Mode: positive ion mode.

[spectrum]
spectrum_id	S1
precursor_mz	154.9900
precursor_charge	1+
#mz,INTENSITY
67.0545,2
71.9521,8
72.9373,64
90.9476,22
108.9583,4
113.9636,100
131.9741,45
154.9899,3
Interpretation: Likely inorganic or metal-containing ion. Confidence 0.80. tR 276 s.

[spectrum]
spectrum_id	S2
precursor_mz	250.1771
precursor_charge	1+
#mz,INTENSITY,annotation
81.0702,15,C6H9+ (loss of C7H16NNaO2)
83.0858,4,C6H11+ (loss of C7H14NNaO2)
93.0700,7,C7H9+ (loss of C6H16NNaO2)
95.0855,12,C7H11+ (loss of C6H14NNaO2)
105.0698,4,C8H9+ (loss of C5H16NNaO2)
107.0860,11,C8H11+ (loss of C5H14NNaO2)
109.1012,6,C8H13+ (loss of C5H12NNaO2)
120.9660,3,
121.1011,6,C9H13+ (loss of C4H12NNaO2)
134.1046,3,
135.1168,4,C10H15+ (loss of C3H10NNaO2)
147.1174,5,C11H15+ (loss of C2H10NNaO2)
185.1333,3,
193.1228,3,
231.1373,5,
250.1774,100,C13H25NNaO2+ precursor
Interpretation: C13H25NNaO2+; most likely C13H25NO2 as [M+Na]+. No structure assigned. This ion alone may not settle the call. Confidence 0.80. tR 283 s.

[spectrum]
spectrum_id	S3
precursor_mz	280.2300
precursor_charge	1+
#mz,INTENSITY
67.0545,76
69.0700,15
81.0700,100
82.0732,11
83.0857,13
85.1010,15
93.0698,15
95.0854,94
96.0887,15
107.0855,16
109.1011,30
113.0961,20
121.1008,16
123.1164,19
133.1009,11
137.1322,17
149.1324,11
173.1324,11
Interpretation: By mass alone: 69.0700 C5H9+, 67.0545 C5H7+. tR 276 s.

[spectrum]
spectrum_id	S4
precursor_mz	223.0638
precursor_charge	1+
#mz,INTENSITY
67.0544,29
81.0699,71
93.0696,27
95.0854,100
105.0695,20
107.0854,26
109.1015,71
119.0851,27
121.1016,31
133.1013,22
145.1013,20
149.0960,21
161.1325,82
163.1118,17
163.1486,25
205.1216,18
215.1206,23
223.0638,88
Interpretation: Likely inorganic or metal-containing ion. A better scan would help confirm this. Confidence 0.77. tR 283 s.

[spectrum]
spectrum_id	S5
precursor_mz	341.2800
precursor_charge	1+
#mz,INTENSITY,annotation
67.0546,4,C5H7+
69.0702,5,C5H9+
81.0701,5,C6H9+
83.0856,4,C6H11+
93.0698,4,C7H9+
95.0855,11,C7H11+
97.1014,5,C7H13+
107.0855,4,C8H11+
109.1010,5,C8H13+
121.1012,3,C9H13+
125.0959,4,C8H13O+
128.1437,4,C8H18N+
153.1273,3,C10H17O+ (loss of C9H20N2O2)
155.1542,21,C9H19N2+ (loss of C10H18O3)
189.1124,6,
279.2319,6,C18H31O2+ (loss of CH6N2O)
319.2127,4,
341.2798,100,C19H37N2O3+ precursor
Interpretation: Tentative composition C19H37N2O3+. A better scan would help confirm this. Confidence 0.85. tR 286 s.

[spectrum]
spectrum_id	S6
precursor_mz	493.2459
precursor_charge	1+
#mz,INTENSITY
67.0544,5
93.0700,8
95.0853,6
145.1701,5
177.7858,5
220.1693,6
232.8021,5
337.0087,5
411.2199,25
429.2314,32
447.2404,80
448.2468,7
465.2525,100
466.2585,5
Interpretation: Neutral losses: CO to 465.2525, CH2O2 to 447.2404, CH2O2 + H2O to 429.2314. By mass alone: 145.1701 C8H21N2+, 95.0853 C7H11+, 93.0700 C7H9+. Ranked ion formulas (unconfirmed): C26H38ClN2O5+ 0.22. tR 272 s.

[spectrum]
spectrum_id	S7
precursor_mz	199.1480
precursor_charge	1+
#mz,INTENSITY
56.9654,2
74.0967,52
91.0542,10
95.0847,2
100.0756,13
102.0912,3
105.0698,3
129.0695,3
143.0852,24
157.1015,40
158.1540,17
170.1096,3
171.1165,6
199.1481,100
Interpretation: Tentative composition C15H19+. tR 283 s.

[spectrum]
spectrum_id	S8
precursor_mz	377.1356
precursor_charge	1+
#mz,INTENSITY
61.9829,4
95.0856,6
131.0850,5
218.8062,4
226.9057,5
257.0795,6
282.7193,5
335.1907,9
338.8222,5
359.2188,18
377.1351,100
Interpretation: C21H22NaO5+; most likely C21H22O5 as [M+Na]+. No structure assigned. tR 285 s.

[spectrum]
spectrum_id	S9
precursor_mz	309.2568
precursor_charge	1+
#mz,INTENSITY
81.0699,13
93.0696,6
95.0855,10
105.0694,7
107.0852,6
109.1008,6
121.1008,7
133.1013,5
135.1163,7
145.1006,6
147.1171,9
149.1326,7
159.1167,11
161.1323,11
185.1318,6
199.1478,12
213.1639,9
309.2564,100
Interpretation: By mass alone: 161.1323 C12H17+, 159.1167 C12H15+, 149.1326 C11H17+, 147.1171 C11H15+, 145.1006 C11H13+, 135.1163 C10H15+, 133.1013 C10H13+, 121.1008 C9H13+, 109.1008 C8H13+, 107.0852 C8H11+, 105.0694 C8H9+, 95.0855 C7H11+, 93.0696 C7H9+, 81.0699 C6H9+. tR 272 s.

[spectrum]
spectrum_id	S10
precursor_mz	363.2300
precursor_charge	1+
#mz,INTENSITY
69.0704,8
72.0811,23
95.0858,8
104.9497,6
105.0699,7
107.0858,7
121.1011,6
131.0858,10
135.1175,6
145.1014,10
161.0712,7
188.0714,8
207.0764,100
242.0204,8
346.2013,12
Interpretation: By mass alone: 145.1014 C11H13+, 131.0858 C10H11+, 121.1011 C9H13+, 107.0858 C8H11+, 105.0699 C8H9+, 95.0858 C7H11+, 72.0811 C4H10N+, 69.0704 C5H9+. tR 287 s.

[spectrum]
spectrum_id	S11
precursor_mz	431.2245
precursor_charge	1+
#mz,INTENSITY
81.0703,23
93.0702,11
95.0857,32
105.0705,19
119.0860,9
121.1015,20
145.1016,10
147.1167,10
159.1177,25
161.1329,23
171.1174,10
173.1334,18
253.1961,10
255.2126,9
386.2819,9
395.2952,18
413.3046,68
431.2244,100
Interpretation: By mass alone: 171.1174 C13H15+, 161.1329 C12H17+, 147.1167 C11H15+, 145.1016 C11H13+, 121.1015 C9H13+, 119.0860 C9H11+, 95.0857 C7H11+, 93.0702 C7H9+, 81.0703 C6H9+. tR 278 s.

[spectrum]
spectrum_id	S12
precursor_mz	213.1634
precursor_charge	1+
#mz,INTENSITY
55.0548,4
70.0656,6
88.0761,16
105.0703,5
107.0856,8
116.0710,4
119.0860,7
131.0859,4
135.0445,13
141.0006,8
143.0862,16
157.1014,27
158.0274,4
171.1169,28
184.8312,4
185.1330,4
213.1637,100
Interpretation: Neutral losses: C2H4 to 185.1330, C3H6 to 171.1169, C4H8 to 157.1014. By mass alone: 171.1169 C13H15+, 157.1014 C12H13+, 131.0859 C10H11+, 119.0860 C9H11+, 107.0856 C8H11+, 105.0703 C8H9+, 55.0548 C4H7+. tR 283 s.

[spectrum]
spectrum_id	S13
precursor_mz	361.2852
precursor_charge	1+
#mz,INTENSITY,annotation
67.0547,15,C5H7+
69.0705,11,C5H9+
72.0810,63,C4H10N+
81.0704,37,C6H9+
95.0857,21,C7H11+
107.0856,10,C8H11+
109.1014,18,C8H13+
131.0858,10,C10H11+
135.1175,12,C10H15+
145.1014,11,C11H13+
147.0806,19,C10H11O+
159.1174,14,C12H15+
175.0768,13,
236.1274,12,
273.1837,17,C18H25O2+ (loss of C4H12N2)
325.2155,16,
344.2595,48,C22H34NO2+ (loss of NH3)
361.2868,100,C22H37N2O2+ precursor
Interpretation: Tentative composition C22H37N2O2+. Confidence 0.50. tR 277 s.

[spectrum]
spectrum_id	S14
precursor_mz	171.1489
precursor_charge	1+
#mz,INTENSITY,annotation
55.0548,18,C4H7+ (loss of C5H12N2O)
72.0446,66,C3H6NO+ (loss of C6H13N)
83.0857,22,C6H11+ (loss of C3H8N2O)
88.9525,16,
89.0710,94,C3H9N2O+ (loss of C6H10)
89.9400,15,
97.0079,5,
97.1011,6,C7H13+ (loss of C2H6N2O)
107.9502,12,
125.0960,4,C8H13O+ (loss of CH6N2)
125.9608,11,
129.0694,5,
130.9663,40,
143.0854,15,
148.0187,6,
148.9772,58,
156.0932,20,
171.1491,100,C9H19N2O+ precursor
Interpretation: [M+H]+ of C9H18N2O; best candidate, uncertain: 3-Cyclohexyl-1,1-dimethylurea, CN(C)C(=O)NC1CCCCC1. Confidence 0.58. tR 278 s.
Ranked candidates for C9H18N2O [M+H]+: 3-Cyclohexyl-1,1-dimethylurea, CN(C)C(=O)NC1CCCCC1, p=58%; not listed, p=42%

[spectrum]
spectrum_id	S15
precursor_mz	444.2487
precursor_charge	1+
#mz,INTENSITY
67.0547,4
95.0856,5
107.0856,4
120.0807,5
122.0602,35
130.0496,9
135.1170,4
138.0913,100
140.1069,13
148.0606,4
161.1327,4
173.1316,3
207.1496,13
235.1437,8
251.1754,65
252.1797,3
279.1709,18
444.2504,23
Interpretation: Ranked ion formulas (unconfirmed): C24H34N3O5+ 0.69. Top candidate: [M+H]+ of C24H33N3O5. If C24H34N3O5+: main product ions: 279.1709 C15H23N2O3+, 251.1754 C14H23N2O2+, 235.1437 C13H19N2O2+, 207.1496 C12H19N2O+, 140.1069 C8H14NO+, 138.0913 C8H12NO+, 135.1170 C10H15+, 130.0496 C5H8NO3+, 122.0602 C7H8NO+, 120.0807 C8H10N+, 95.0856 C7H11+, 67.0547 C5H7+. tR 284 s.

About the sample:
Sample origin: Mus musculus
Mass spectrometer: Q Exactive
Preparation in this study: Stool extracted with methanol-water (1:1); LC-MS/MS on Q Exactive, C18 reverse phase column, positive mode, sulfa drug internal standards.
Time: surgery
Sleep: sleep deprivation
Latitude and longitude as deposited: 42.06 N, 87.67 W
Extract: methanol-water (1:1)
Material: stool
Method: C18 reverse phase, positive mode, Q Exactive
Strain: C57BL/6N
Treatment: MV
Data set: ONR Primary - Stool
Tags: sleep, GNPS, ONR, Stool, Metabolomics
